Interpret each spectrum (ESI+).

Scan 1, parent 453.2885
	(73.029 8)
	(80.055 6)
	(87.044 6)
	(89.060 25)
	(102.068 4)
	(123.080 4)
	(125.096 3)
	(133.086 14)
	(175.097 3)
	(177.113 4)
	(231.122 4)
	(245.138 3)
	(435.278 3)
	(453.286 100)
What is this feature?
Ranked ion formulas (unconfirmed): C22H45O7S+ (82% of fragment height). Mass differences fit H2O to 435.278. Small ions: 125.096 C8H13O+, 89.060 C4H9O2+, 87.044 C4H7O2+, 73.029 C3H5O2+. It comes off at 2.6 min.

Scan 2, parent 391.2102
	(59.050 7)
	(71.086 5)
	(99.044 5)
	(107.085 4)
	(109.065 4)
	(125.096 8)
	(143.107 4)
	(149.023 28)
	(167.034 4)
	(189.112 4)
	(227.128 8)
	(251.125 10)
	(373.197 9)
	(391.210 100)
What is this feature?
Likely formula C20H32O6 ([M+Na]+, ion C20H32NaO6+). Estimated probability 0.73. It comes off at 2.7 min.

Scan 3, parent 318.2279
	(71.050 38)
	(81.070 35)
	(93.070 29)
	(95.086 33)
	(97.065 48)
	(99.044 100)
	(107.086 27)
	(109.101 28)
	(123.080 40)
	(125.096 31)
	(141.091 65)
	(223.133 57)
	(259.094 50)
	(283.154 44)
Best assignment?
Ranked ion formulas (unconfirmed): C16H32NO5+ (89% of fragment height). Small ions: 109.101 C8H13+, 95.086 C7H11+, 93.070 C7H9+, 81.070 C6H9+, 71.050 C4H7O+. It comes off at 2.7 min.

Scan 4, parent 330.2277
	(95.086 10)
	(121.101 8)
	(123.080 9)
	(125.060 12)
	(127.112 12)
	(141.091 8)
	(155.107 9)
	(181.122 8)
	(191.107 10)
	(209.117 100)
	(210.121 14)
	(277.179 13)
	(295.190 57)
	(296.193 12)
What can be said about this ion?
Likely formula C17H28O5 ([M+NH4]+, ion C17H32NO5+). Much of the strong signal is not assigned to this ion. It comes off at 2.8 min.

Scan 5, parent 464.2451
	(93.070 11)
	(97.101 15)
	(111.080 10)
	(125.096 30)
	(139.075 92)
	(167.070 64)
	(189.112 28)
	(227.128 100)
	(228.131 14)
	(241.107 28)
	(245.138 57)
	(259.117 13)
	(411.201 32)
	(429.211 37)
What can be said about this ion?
Ranked ion formulas (unconfirmed): C25H38NO5S+ (86% of fragment height). Small ions: 125.096 C8H13O+, 97.101 C7H13+, 93.070 C7H9+. It comes off at 2.7 min.

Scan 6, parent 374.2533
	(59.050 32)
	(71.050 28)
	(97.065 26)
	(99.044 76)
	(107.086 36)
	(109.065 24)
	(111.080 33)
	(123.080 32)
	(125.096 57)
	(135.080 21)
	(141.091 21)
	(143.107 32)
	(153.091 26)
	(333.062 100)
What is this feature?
Likely formula C19H32O6 ([M+NH4]+, ion C19H36NO6+). Estimated probability 0.90. It comes off at 2.6 min.

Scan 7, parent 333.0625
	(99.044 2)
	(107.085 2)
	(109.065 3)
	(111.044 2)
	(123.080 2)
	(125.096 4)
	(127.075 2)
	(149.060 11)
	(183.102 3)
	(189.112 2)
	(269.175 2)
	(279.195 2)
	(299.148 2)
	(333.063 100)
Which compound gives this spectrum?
[M+Na]+ of C12H14N4O4S; probably Sulfadimethoxine, COc1cc(NS(=O)(=O)c2ccc(N)cc2)nc(OC)n1 or a near isomer. This ion alone may not settle the call. Estimated probability 0.76. It comes off at 2.6 min.

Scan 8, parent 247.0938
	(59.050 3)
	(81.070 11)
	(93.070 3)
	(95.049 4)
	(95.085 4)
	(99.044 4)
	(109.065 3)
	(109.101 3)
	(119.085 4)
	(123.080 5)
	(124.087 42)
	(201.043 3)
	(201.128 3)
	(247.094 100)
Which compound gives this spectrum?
Best ion formula, uncertain: C12H16NaO4+. It comes off at 2.8 min.

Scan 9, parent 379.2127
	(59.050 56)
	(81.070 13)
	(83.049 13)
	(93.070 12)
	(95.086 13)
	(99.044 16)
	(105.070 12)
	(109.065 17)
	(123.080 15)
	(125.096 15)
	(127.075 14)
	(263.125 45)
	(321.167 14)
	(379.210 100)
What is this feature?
Best ion formula, uncertain: C21H31O6+. A better scan would help confirm this. Estimated probability 0.57. It comes off at 2.6 min.

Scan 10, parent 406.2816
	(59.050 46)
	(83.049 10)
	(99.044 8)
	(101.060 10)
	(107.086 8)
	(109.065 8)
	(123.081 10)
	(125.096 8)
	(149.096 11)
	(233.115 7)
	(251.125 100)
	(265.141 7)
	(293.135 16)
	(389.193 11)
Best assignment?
Best ion formula, uncertain: C20H40NO7+. A better scan would help confirm this. Much of the strong signal is not assigned to this ion. It comes off at 2.7 min.

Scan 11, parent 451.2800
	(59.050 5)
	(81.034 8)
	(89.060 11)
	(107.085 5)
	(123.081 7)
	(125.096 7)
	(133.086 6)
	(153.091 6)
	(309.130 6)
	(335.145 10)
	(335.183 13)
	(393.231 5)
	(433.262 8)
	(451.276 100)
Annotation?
Small ions: 125.096 C8H13O+, 123.081 C8H11O+, 89.060 C4H9O2+, 81.034 C5H5O+, 59.050 C3H7O+. It comes off at 2.7 min.

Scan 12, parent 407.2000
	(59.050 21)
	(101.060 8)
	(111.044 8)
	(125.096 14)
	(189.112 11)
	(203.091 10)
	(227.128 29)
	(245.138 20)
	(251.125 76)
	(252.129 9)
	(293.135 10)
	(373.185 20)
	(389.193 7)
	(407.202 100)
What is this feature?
Small ions: 59.050 C3H7O+. It comes off at 2.7 min.

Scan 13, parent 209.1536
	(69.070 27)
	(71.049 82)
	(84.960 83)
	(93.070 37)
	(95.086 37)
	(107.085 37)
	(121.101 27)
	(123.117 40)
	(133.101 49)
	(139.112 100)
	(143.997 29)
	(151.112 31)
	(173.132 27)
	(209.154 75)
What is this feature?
Likely formula C13H20O2 ([M+H]+, ion C13H21O2+). Estimated probability 0.84. It comes off at 2.7 min.

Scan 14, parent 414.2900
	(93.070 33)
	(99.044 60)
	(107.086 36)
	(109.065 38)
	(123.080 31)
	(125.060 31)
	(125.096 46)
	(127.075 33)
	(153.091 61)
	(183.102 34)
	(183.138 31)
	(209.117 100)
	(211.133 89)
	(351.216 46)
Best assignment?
Small ions: 109.065 C7H9O+, 107.086 C8H11+, 93.070 C7H9+. It comes off at 2.7 min.

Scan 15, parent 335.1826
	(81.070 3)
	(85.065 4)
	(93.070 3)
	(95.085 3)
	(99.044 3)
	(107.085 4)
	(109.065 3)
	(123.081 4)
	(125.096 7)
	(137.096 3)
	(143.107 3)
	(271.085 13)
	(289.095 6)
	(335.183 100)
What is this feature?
Likely formula C17H28O5 ([M+Na]+, ion C17H28NaO5+). A better scan would help confirm this. Estimated probability 0.73. It comes off at 2.7 min.

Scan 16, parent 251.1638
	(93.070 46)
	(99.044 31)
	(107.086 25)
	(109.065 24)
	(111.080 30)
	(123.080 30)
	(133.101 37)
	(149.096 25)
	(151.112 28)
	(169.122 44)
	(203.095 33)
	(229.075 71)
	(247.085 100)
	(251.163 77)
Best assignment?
Small ions: 151.112 C10H15O+, 133.101 C10H13+, 111.080 C7H11O+, 107.086 C8H11+, 93.070 C7H9+. It comes off at 2.8 min.

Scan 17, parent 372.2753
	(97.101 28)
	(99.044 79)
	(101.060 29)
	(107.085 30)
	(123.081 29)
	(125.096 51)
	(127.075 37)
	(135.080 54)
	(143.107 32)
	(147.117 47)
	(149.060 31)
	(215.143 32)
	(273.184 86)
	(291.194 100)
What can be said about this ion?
Likely formula C20H34O5 ([M+NH4]+, ion C20H38NO5+). A better scan would help confirm this. Estimated probability 0.77. It comes off at 2.7 min.

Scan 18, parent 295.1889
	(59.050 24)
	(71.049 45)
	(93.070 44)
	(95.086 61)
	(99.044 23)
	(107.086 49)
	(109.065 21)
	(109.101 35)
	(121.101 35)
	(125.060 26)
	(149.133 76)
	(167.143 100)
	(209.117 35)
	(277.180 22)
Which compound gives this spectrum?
Likely formula C17H26O4 ([M+H]+, ion C17H27O4+). Estimated probability 0.75. It comes off at 2.5 min.

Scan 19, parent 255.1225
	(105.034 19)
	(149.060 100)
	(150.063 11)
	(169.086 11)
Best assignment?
Likely 2-[2-(2-hydroxyethoxy)ethoxy]ethyl benzoate, O=C(OCCOCCOCCO)c1ccccc1 (C13H18O5, [M+H]+). Class: Benzene and substituted derivatives. Estimated probability 0.79. It comes off at 2.6 min.
Ranked candidates for C13H18O5 [M+H]+: 2-[2-(2-hydroxyethoxy)ethoxy]ethyl benzoate, O=C(OCCOCCOCCO)c1ccccc1 (0.79); other (0.21)

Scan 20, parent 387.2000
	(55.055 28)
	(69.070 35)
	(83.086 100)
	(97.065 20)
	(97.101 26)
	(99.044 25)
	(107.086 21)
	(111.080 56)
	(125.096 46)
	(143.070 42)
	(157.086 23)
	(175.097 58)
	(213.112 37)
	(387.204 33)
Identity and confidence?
Likely formula C19H30O8 ([M+H]+, ion C19H31O8+). A better scan would help confirm this. Estimated probability 0.70. It comes off at 2.8 min.

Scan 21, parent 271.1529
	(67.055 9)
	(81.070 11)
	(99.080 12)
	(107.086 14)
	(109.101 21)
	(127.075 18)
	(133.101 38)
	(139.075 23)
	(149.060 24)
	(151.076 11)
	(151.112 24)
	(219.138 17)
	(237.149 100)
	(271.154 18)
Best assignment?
Best ion formula, uncertain: C14H23O5+. A better scan would help confirm this. Estimated probability 0.68. It comes off at 2.6 min.

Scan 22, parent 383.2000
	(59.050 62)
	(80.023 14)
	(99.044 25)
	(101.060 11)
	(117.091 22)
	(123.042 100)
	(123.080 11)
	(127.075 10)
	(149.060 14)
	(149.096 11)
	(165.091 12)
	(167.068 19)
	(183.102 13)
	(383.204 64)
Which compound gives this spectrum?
Small ions: 117.091 C6H13O2+, 101.060 C5H9O2+, 59.050 C3H7O+. It comes off at 2.6 min.

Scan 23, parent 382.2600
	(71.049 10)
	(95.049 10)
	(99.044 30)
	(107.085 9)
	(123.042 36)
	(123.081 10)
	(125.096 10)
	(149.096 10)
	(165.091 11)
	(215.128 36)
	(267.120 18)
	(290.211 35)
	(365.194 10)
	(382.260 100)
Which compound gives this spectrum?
Best ion formula, uncertain: C21H36NO5+. Estimated probability 0.73. It comes off at 2.6 min.

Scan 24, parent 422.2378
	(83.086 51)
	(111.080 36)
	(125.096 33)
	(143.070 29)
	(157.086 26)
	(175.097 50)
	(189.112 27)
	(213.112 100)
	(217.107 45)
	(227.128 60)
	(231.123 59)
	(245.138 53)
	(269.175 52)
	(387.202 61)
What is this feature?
Best ion formula, uncertain: C19H36NO9+. It comes off at 2.8 min.

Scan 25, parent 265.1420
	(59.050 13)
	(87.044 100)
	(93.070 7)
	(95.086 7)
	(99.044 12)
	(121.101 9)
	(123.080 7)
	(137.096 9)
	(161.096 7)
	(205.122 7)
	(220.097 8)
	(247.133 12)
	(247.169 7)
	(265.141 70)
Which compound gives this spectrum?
Ranked ion formulas (unconfirmed): C15H21O4+ (91% of fragment height). Small ions: 121.101 C9H13+, 95.086 C7H11+, 93.070 C7H9+, 87.044 C4H7O2+, 59.050 C3H7O+. It comes off at 2.7 min.

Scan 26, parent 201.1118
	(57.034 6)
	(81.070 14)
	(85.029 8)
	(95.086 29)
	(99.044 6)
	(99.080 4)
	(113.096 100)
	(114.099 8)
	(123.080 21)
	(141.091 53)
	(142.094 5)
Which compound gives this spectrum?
Likely formula C10H16O4 ([M+H]+, ion C10H17O4+). Estimated probability 0.87. It comes off at 2.5 min.

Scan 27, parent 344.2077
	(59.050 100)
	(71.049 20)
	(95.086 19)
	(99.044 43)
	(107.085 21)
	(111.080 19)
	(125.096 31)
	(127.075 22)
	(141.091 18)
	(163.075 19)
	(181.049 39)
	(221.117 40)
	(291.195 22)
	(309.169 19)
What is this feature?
Likely formula C17H26O6 ([M+NH4]+, ion C17H30NO6+). A better scan would help confirm this. Estimated probability 0.81. It comes off at 2.7 min.

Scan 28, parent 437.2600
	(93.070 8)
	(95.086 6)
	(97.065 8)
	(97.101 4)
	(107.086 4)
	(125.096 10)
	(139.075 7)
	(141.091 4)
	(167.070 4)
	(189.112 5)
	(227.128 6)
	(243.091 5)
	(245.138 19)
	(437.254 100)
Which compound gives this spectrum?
Ranked ion formulas (unconfirmed): C18H37N4O8+ (91% of fragment height). Small ions: 107.086 C8H11+, 97.101 C7H13+, 97.065 C6H9O+, 95.086 C7H11+, 93.070 C7H9+. It comes off at 2.6 min.

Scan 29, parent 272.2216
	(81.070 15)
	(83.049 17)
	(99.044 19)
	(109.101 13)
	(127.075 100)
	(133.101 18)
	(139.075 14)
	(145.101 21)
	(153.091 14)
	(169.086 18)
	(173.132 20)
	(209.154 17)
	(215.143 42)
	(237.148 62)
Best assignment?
Likely formula C15H26O3 ([M+NH4]+, ion C15H30NO3+). Estimated probability 0.81. It comes off at 2.6 min.

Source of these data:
Organism: Homo sapiens
Acquired on: Q Exactive
Method: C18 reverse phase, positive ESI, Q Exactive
Extract: ethanol-water (9:1)
Material: oral cavity swab
Time: day 6
Repository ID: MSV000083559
